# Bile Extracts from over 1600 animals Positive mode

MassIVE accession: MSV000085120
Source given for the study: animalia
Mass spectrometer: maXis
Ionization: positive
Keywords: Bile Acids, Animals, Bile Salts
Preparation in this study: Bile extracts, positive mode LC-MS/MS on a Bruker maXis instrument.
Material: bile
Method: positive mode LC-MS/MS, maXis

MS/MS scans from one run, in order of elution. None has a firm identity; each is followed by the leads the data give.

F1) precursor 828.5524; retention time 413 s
{146.9816, 37%} | {184.0722, 100%} | {185.0744, 4%} | {339.2906, 3%} | {441.2950, 34%} = C21H46O7P+ | {442.2975, 7%} | {623.4974, 8%} | {625.5146, 5%} | {645.4841, 33%} | {646.4846, 16%} | {647.4999, 21%} | {648.5036, 7%} | {769.4791, 19%} = C45H70O8P+ (loss of C3H9N) | {770.4845, 8%} | {771.4915, 13%} = C45H72O8P+ (loss of C3H7N) | {772.4866, 4%} = C44H71NO8P+ (loss of C4H8) | {828.5510, 13%} = C48H79NO8P+ (precursor)
C48H79NO8P+; most likely C48H78NO8P as [M+H]+. No structure assigned. Class: Glycerophospholipids. Confidence 0.86.

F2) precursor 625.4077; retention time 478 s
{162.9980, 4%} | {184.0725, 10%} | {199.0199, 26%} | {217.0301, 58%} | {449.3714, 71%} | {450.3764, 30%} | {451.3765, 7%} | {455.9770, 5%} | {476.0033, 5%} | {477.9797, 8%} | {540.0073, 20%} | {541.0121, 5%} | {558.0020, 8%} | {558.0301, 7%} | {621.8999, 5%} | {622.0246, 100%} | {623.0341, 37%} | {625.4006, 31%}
Ion formula probably C36H58NaO7+. This ion alone may not settle the call. Much of the strong signal is not assigned to this ion.

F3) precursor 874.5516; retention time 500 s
{146.9802, 77%} = C3HNO6+• | {164.9901, 9%} | {184.0723, 100%} | {601.5298, 9%} | {602.5285, 9%} | {623.5034, 37%} | {624.5047, 17%} | {625.5139, 11%} | {693.5409, 9%} | {747.4951, 45%} | {748.4934, 17%} | {751.5256, 9%} | {804.5353, 11%} | {806.5650, 81%} | {807.5684, 33%} | {808.5562, 19%} | {808.5964, 11%} | {810.6049, 10%}
Ion formula probably C47H82NNaO10P+. This ion alone may not settle the call. Confidence 0.59.

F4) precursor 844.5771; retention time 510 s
{146.9798, 18%} | {184.0733, 100%} | {185.0765, 14%} | {661.4906, 10%} | {673.5228, 7%} | {721.4673, 6%} | {780.5504, 34%} | {781.5537, 9%} | {785.5069, 17%} = C44H75NaO8P+ (loss of C3H9N) | {786.5056, 8%} = C43H74NNaO8P+ (loss of C4H10) | {797.5103, 12%} | {798.5150, 8%} | {832.5183, 6%} | {832.5920, 13%} | {834.6078, 10%} | {835.5989, 9%} | {842.5635, 6%} | {844.5779, 23%} = C47H84NNaO8P+ (precursor)
Ion formula probably C47H84NNaO8P+. This ion alone may not settle the call. Confidence 0.62.

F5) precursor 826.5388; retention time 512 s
{100.1105, 5%} | {146.9811, 37%} = C2H5NaO4P+ | {184.0729, 100%} | {185.0762, 10%} | {623.4977, 5%} | {641.4785, 3%} | {641.5150, 5%} | {643.4703, 12%} | {644.4753, 6%} | {645.4834, 11%} | {646.4835, 5%} | {647.4955, 13%} | {673.5134, 5%} | {767.4647, 8%} = C43H69NaO8P+ (loss of C3H9N) | {769.4594, 6%} | {771.4913, 6%} | {824.5858, 3%} | {826.5374, 4%} = C46H78NNaO8P+ (precursor)
Ion formula C46H78NNaO8P+; adduct and structure open. Class: Glycerophospholipids. A better scan would help confirm this. Confidence 0.95.

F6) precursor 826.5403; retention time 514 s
{100.1132, 4%} | {146.9798, 38%} | {184.0728, 100%} | {185.0785, 8%} | {621.4907, 3%} | {623.4929, 3%} | {641.5147, 4%} | {643.4703, 14%} | {644.4730, 7%} | {645.4806, 9%} | {647.4959, 11%} | {649.5222, 3%} | {673.5164, 4%} | {767.4615, 9%} = C45H68O8P+ (loss of C3H9N) | {769.4759, 5%} = C45H70O8P+ (loss of C3H7N) | {771.4980, 6%} = C45H72O8P+ (loss of C3H5N) | {824.6027, 4%} | {826.5399, 5%} = C48H77NO8P+ (precursor)
Tentatively the lipid PC 40:9;O (C48H78NO9P, [M+H-H2O]+). A better scan would help confirm this. Confidence 0.58.

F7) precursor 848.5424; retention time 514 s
{146.9808, 43%} = C2H5NaO4P+ | {184.0725, 100%} | {196.0724, 6%} | {575.5057, 8%} | {597.4844, 17%} | {598.4863, 9%} | {649.5269, 8%} | {662.5103, 6%} | {673.5101, 13%} | {674.5265, 9%} | {721.4797, 11%} | {722.4880, 6%} | {773.4963, 7%} | {780.4677, 6%} | {780.5584, 24%} | {781.5585, 13%} = C44H80NO8P+• | {782.5573, 7%} | {797.5115, 7%}
Ion formula probably C45H80NNaO10P+. This ion alone may not settle the call. Confidence 0.52.

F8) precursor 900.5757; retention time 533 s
{146.9826, 68%} = C2H5NaO4P+ | {184.0745, 53%} | {203.1826, 6%} | {324.9992, 9%} | {627.5256, 7%} | {628.5511, 14%} | {649.4014, 15%} | {649.5170, 88%} | {650.5182, 33%} | {651.5300, 9%} | {773.5098, 53%} | {774.5211, 30%} | {775.5208, 9%} | {832.4587, 17%} | {832.5847, 100%} | {833.5928, 58%} | {834.5623, 11%} | {834.6046, 17%}
Ion formula probably C49H84NNaO10P+. This ion alone may not settle the call. Confidence 0.52.

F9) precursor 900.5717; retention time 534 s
{146.9807, 57%} = C2H5NaO4P+ | {184.0723, 34%} | {325.0066, 8%} | {341.2965, 7%} | {627.5383, 14%} | {628.5601, 11%} | {649.3228, 7%} | {649.5146, 74%} | {650.4793, 16%} | {650.5275, 39%} | {651.5287, 9%} | {773.3286, 9%} | {773.5126, 56%} | {774.5096, 34%} | {832.4728, 7%} | {832.5884, 100%} | {833.5997, 46%} | {834.5983, 22%}
Ion formula probably C49H84NNaO10P+. This ion alone may not settle the call. Confidence 0.73.

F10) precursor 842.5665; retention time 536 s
{146.9811, 38%} = C2H5NaO4P+ | {184.0740, 63%} | {212.1038, 100%} | {213.1064, 27%} | {599.4921, 13%} | {649.4934, 11%} | {659.5064, 97%} = C44H67O4+ | {660.5078, 40%} | {661.5007, 13%} | {723.4850, 13%} | {724.4702, 7%} | {782.5590, 24%} | {783.4969, 56%} = C44H73NaO8P+ (loss of C3H9N) | {783.5778, 9%} | {784.5034, 34%} = C44H74NaO8P+• | {785.4576, 7%} | {785.5356, 7%} | {842.5707, 29%} = C47H82NNaO8P+ (precursor)
C47H82NNaO8P+; most likely C47H82NO8P as [M+Na]+. No structure assigned. Class: Glycerophospholipids. Confidence 0.80.

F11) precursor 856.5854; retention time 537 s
{114.1258, 8%} | {146.9819, 100%} = C2H5NaO4P+ | {164.9933, 19%} | {184.0745, 34%} | {627.5260, 6%} | {649.5145, 20%} | {651.5331, 13%} | {652.5426, 9%} | {653.5455, 9%} | {673.5182, 79%} | {674.5223, 41%} | {675.5316, 21%} | {773.4962, 12%} = C42H73NNaO8P+• | {784.5472, 7%} | {797.4998, 34%} | {798.5010, 18%} = C44H74NNaO8P+ (loss of C4H10) | {799.5117, 16%} = C44H75NNaO8P+• | {856.5784, 29%} = C48H84NNaO8P+ (precursor)
Ion formula probably C48H84NNaO8P+. A better scan would help confirm this. Confidence 0.64.

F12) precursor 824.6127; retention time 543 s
{100.1115, 23%} = C6H14N+ | {146.9824, 41%} | {184.0715, 100%} | {185.0750, 10%} | {196.0730, 6%} = C6H15NO4P+ | {198.0854, 7%} | {627.5240, 5%} | {641.5366, 4%} | {643.4590, 15%} = C35H66NO7P+• | {644.4756, 4%} | {645.4890, 5%} | {649.4872, 9%} | {649.5179, 10%} = C36H74O7P+ | {767.4752, 5%} | {768.4625, 4%} | {773.4973, 6%} | {810.6022, 5%} = C46H85NO8P+ (loss of CH2) | {824.6041, 5%}
Ion formula probably C47H87NO8P+.

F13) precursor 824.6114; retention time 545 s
{100.1106, 36%} | {124.9997, 3%} | {146.9812, 29%} | {184.0735, 100%} | {185.0720, 7%} | {196.0725, 4%} | {198.0876, 5%} = C6H17NO4P+ | {627.5233, 4%} | {643.4707, 10%} = C36H68O7P+ | {644.4802, 5%} | {645.4917, 7%} | {649.5180, 8%} = C36H74O7P+ | {650.5120, 5%} = C35H73NO7P+ | {767.4633, 4%} | {769.4738, 5%} | {773.5099, 5%} | {824.6119, 8%} = C47H87NO8P+ (precursor)
C47H87NO8P+; most likely C47H86NO8P as [M+H]+. No structure assigned. Confidence 0.83.

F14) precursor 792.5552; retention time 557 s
{146.9818, 15%} | {184.0725, 100%} | {185.0764, 9%} | {212.1007, 7%} | {577.5163, 3%} | {599.4955, 5%} | {619.4647, 10%} = C34H68O7P+ | {620.4717, 5%} | {649.4989, 3%} | {723.4921, 9%} = C41H72O8P+ (loss of C4H7N) | {724.4925, 4%} | {743.4549, 9%} | {744.4593, 4%} | {780.5577, 4%} | {782.5635, 17%} | {783.5678, 10%}
Ion formula probably C45H79NO8P+.

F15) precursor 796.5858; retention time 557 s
{100.1100, 12%} | {146.9801, 26%} | {184.0726, 100%} | {185.0741, 8%} | {599.4904, 6%} | {600.5089, 6%} | {611.4995, 4%} | {619.4587, 10%} | {620.4700, 9%} | {723.4922, 10%} = C41H72O8P+ (loss of C4H11N) | {724.4739, 5%} | {743.4574, 11%} | {760.6014, 4%} | {782.5596, 29%} | {783.5673, 16%} | {784.5735, 6%} | {794.5656, 13%} | {796.5760, 17%} = C45H83NO8P+ (precursor)
C45H83NO8P+; most likely C45H82NO8P as [M+H]+. No structure assigned. Confidence 0.80.
